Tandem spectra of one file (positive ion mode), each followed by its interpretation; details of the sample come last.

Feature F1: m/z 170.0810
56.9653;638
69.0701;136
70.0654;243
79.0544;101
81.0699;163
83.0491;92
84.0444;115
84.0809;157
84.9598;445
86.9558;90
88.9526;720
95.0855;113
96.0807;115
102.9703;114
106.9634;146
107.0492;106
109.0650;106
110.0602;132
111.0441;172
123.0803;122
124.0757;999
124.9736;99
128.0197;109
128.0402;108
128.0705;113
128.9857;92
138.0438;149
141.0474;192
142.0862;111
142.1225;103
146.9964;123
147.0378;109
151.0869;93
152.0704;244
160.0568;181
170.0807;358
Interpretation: Ion formula probably C8H12NO3+. Retention 74 s.

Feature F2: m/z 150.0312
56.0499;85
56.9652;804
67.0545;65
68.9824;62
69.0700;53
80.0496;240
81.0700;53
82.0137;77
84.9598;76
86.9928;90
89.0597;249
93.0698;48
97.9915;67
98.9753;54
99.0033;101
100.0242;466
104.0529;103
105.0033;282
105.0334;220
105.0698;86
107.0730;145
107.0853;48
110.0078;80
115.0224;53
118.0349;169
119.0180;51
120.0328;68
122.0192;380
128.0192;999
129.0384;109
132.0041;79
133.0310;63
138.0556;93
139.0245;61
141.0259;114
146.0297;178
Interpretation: Ion formula probably C6H9KNO+. Another ion of the same compound would help confirm this. Much of the strong signal is not assigned to this ion. Retention 70 s.

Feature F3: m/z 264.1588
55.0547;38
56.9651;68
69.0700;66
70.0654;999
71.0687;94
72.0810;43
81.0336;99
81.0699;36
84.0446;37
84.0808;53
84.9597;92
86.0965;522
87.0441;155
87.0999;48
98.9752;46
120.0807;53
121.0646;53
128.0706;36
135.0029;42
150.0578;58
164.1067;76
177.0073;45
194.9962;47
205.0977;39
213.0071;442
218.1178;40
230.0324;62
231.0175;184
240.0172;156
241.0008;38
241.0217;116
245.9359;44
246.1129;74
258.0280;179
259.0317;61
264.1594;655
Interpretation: C15H22NO3+; most likely C15H21NO3 as [M+H]+. No structure assigned. (p = 0.81). Retention 68 s.
Peaks: 69.0700: C5H9+ | 70.0654: C4H8N+ | 72.0810: C4H10N+ | 81.0336: C5H5O+ | 84.0808: C5H10N+ | 86.0965: C5H12N+ | 87.0441: C4H7O2+ | 120.0807: C8H10N+ | 121.0646: C8H9O+ | 164.1067: C10H14NO+ | 264.1594: C15H22NO3+ (precursor)

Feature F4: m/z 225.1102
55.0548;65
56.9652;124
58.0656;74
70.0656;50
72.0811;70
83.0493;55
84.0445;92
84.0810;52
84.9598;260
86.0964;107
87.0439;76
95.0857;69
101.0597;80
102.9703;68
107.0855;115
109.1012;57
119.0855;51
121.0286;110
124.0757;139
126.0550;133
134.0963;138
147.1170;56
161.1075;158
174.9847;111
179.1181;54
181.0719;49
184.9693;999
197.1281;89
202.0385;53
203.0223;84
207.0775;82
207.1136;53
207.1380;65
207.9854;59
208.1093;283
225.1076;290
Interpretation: By mass alone: 161.1075 C10H13N2+, 134.0963 C9H12N+, 119.0855 C9H11+, 109.1012 C8H13+, 107.0855 C8H11+, 101.0597 C5H9O2+, 95.0857 C7H11+, 87.0439 C4H7O2+, 86.0964 C5H12N+, 84.0810 C5H10N+, 83.0493 C5H7O+, 72.0811 C4H10N+, 70.0656 C4H8N+, 58.0656 C3H8N+, 55.0548 C4H7+. Retention 76 s.

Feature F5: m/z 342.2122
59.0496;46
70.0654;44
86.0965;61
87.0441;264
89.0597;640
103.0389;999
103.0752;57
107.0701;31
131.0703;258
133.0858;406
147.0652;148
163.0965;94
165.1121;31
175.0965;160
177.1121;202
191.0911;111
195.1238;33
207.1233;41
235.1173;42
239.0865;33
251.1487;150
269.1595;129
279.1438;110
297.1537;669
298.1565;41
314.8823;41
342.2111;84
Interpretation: [M+NH4]+ of C14H28O8; a weak lead is CCOC(=O)COCCOCCOCCOCCOCCO or something close to it. (p = 0.51). Retention 72 s.
Peaks: 59.0496: C3H7O+ | 87.0441: C4H7O2+ | 89.0597: C4H9O2+ | 103.0389: C4H7O3+ | 103.0752: C5H11O2+ | 131.0703: C6H11O3+ | 147.0652: C6H11O4+ | 163.0965: C7H15O4+ | 175.0965: C8H15O4+ | 177.1121: C8H17O4+ | 207.1233: C9H19O5+ | 251.1487: C11H23O6+ (loss of C3H9NO2) | 269.1595: C11H25O7+ (loss of C3H7NO) | 279.1438: C12H23O7+ (loss of C2H9NO) | 297.1537: C12H25O8+ (loss of C2H7N) | 342.2111: C14H32NO8+ (precursor)
Possible structures for C14H28O8 [M+NH4]+ (probability): CCOC(=O)COCCOCCOCCOCCOCCO, p=42% | not listed, p=58%

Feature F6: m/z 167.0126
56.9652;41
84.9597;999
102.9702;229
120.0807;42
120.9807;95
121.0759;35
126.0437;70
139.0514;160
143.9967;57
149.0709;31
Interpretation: Reads as inorganic or metal-containing ion. (p = 0.80). Retention 70 s.

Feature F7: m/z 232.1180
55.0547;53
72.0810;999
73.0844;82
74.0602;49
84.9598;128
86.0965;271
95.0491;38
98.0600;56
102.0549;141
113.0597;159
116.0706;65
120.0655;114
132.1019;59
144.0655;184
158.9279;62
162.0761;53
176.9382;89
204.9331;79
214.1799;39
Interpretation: C10H18NO5+; most likely C10H17NO5 as [M+H]+. No structure assigned. Likely class: Carboxylic acids and derivatives. A better scan would help confirm this. (p = 0.92). Retention 71 s.
Peaks: 55.0547: C4H7+ | 72.0810: C4H10N+ | 74.0602: C3H8NO+ | 86.0965: C5H12N+ | 98.0600: C5H8NO+ | 102.0549: C4H8NO2+ | 113.0597: C6H9O2+ | 116.0706: C5H10NO2+ | 120.0655: C4H10NO3+ | 132.1019: C6H14NO2+ | 144.0655: C6H10NO3+ (loss of C4H8O2) | 162.0761: C6H12NO4+ (loss of C4H6O)

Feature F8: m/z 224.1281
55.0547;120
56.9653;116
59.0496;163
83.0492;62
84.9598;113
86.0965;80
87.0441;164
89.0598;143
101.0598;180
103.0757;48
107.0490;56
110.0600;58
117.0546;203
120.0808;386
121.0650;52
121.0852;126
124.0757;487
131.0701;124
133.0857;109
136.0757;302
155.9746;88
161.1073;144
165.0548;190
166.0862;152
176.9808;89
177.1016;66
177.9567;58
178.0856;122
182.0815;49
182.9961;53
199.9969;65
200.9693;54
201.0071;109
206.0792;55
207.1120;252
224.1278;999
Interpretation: Ion formula probably C12H18NO3+. (p = 0.78). Retention 67 s.
Peaks: 55.0547: C4H7+ | 59.0496: C3H7O+ | 83.0492: C5H7O+ | 86.0965: C5H12N+ | 87.0441: C4H7O2+ | 101.0598: C5H9O2+ | 103.0757: C5H11O2+ | 107.0490: C7H7O+ | 110.0600: C6H8NO+ | 117.0546: C5H9O3+ | 120.0808: C8H10N+ | 121.0650: C8H9O+ | 124.0757: C7H10NO+ | 131.0701: C6H11O3+ (loss of C6H7N) | 136.0757: C8H10NO+ (loss of C4H8O2) | 165.0548: C9H9O3+ (loss of C3H9N) | 166.0862: C9H12NO2+ (loss of C3H6O) | 178.0856: C10H12NO2+ (loss of C2H6O) | 182.0815: C9H12NO3+ (loss of C3H6) | 224.1278: C12H18NO3+ (precursor)

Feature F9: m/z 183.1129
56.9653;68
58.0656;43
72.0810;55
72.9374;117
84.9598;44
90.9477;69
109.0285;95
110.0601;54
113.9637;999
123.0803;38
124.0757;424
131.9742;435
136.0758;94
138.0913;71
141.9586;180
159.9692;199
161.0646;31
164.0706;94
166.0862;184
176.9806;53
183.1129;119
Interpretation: Ion formula probably C9H15N2O2+. Another ion of the same compound would help confirm this. Much of the strong signal is not assigned to this ion. Retention 77 s.

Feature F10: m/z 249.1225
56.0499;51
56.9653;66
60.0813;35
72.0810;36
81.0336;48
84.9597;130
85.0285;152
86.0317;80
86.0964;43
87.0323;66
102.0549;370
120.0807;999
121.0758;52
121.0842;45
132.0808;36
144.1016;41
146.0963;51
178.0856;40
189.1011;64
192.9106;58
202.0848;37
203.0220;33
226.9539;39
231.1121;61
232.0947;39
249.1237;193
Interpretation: C13H17N2O3+; most likely C13H16N2O3 as [M+H]+. No structure assigned. Likely class: Carboxylic acids and derivatives. (p = 0.82). Retention 71 s.
Peaks: 56.0499: C3H6N+ | 81.0336: C5H5O+ | 85.0285: C4H5O2+ | 86.0964: C5H12N+ | 102.0549: C4H8NO2+ | 120.0807: C8H10N+ | 121.0758: C7H9N2+ | 144.1016: C7H14NO2+ | 146.0963: C10H12N+ | 231.1121: C13H15N2O2+ (loss of H2O) | 249.1237: C13H17N2O3+ (precursor)
Possible structures for C13H16N2O3 [M+H]+ (probability): NC(Cc1ccccc1)C(=O)N1CCC1C(=O)O, p=23% | CC1OC(=O)C1NC(=O)C(N)Cc1ccccc1, p=4% | not listed, p=73%

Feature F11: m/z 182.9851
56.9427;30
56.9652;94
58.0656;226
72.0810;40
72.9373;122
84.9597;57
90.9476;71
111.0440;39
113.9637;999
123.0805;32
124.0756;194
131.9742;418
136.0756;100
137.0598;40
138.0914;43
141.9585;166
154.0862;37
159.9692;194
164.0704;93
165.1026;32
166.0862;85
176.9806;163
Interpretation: Likely iron adduct ion: FeC5H7N2O2+. A better scan would help confirm this. (p = 0.92). Retention 68 s.

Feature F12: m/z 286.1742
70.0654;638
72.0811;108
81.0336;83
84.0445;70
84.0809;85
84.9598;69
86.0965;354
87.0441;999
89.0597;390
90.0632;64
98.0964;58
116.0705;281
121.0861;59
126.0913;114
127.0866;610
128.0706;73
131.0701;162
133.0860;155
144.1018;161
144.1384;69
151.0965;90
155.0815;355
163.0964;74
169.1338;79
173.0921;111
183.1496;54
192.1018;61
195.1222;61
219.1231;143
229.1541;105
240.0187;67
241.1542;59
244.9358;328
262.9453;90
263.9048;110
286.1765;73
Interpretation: C13H24N3O4+; most likely C13H23N3O4 as [M+H]+. No structure assigned. (p = 0.74). Retention 66 s.
Peaks: 70.0654: C4H8N+ | 72.0811: C4H10N+ | 81.0336: C5H5O+ | 84.0445: C4H6NO+ | 84.0809: C5H10N+ | 86.0965: C5H12N+ | 87.0441: C4H7O2+ | 89.0597: C4H9O2+ | 98.0964: C6H12N+ | 116.0705: C5H10NO2+ | 121.0861: C5H13O3+ | 126.0913: C7H12NO+ | 127.0866: C6H11N2O+ | 128.0706: C6H10NO2+ | 131.0701: C6H11O3+ | 144.1018: C7H14NO2+ | 144.1384: C8H18NO+ | 151.0965: C6H15O4+ | 155.0815: C7H11N2O2+ | 163.0964: C7H15O4+ | 169.1338: C9H17N2O+ | 173.0921: C7H13N2O3+ | 183.1496: C10H19N2O+ | 192.1018: C11H14NO2+ (loss of C2H10N2O2) | 229.1541: C11H21N2O3+ (loss of C2H3NO) | 241.1542: C12H21N2O3+ (loss of CH3NO) | 286.1765: C13H24N3O4+ (precursor)

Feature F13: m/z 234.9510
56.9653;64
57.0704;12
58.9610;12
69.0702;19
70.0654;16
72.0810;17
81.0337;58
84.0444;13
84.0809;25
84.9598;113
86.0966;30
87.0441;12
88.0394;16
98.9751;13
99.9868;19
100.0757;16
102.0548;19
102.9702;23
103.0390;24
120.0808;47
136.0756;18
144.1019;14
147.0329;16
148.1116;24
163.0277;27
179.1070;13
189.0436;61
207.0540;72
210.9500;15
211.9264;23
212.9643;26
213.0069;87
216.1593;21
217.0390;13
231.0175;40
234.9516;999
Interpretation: Unknown. Retention 75 s.

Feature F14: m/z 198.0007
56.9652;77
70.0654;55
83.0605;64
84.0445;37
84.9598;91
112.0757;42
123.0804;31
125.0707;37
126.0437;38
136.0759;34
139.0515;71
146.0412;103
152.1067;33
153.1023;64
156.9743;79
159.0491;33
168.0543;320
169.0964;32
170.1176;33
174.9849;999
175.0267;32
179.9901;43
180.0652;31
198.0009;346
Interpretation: Unassigned. Retention 67 s.

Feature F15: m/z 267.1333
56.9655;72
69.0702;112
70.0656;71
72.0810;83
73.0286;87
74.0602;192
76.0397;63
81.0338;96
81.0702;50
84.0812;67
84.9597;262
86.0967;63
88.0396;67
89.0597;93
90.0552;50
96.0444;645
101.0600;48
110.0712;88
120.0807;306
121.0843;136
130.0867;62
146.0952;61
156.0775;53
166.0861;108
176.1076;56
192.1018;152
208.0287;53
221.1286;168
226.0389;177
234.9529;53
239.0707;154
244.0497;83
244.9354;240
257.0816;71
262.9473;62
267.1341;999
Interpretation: C13H19N2O4+; most likely C13H18N2O4 as [M+H]+. No structure assigned. A better scan would help confirm this. (p = 0.87). Retention 77 s.
Peaks: 69.0702: C5H9+ | 70.0656: C4H8N+ | 72.0810: C4H10N+ | 73.0286: C3H5O2+ | 74.0602: C3H8NO+ | 76.0397: C2H6NO2+ | 81.0338: C5H5O+ | 81.0702: C6H9+ | 84.0812: C5H10N+ | 86.0967: C5H12N+ | 88.0396: C3H6NO2+ | 89.0597: C4H9O2+ | 90.0552: C3H8NO2+ | 96.0444: C5H6NO+ | 101.0600: C5H9O2+ | 120.0807: C8H10N+ | 130.0867: C6H12NO2+ | 166.0861: C9H12NO2+ | 176.1076: C11H14NO+ (loss of C2H5NO3) | 192.1018: C11H14NO2+ (loss of C2H5NO2) | 221.1286: C12H17N2O2+ (loss of CH2O2) | 267.1341: C13H19N2O4+ (precursor)

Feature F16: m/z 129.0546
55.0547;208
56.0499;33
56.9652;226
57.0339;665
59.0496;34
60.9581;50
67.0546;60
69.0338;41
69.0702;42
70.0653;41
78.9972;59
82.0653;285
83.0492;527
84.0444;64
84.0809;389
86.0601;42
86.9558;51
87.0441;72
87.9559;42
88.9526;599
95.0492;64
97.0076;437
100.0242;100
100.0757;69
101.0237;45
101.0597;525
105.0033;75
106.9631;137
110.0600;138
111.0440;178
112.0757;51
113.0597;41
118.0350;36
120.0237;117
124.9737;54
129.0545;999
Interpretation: Precursor loses H2O to 111.0440, CO to 101.0597, CH2O2 to 83.0492, C2H2O3 to 55.0547. By mass alone: 101.0237 C4H5O3+, 95.0492 C6H7O+, 87.0441 C4H7O2+, 84.0444 C4H6NO+, 83.0492 C5H7O+, 69.0702 C5H9+, 69.0338 C4H5O+, 67.0546 C5H7+, 59.0496 C3H7O+, 57.0339 C3H5O+, 55.0547 C4H7+. Retention 72 s.

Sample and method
Species: Homo sapiens
Instrument: Q Exactive
Study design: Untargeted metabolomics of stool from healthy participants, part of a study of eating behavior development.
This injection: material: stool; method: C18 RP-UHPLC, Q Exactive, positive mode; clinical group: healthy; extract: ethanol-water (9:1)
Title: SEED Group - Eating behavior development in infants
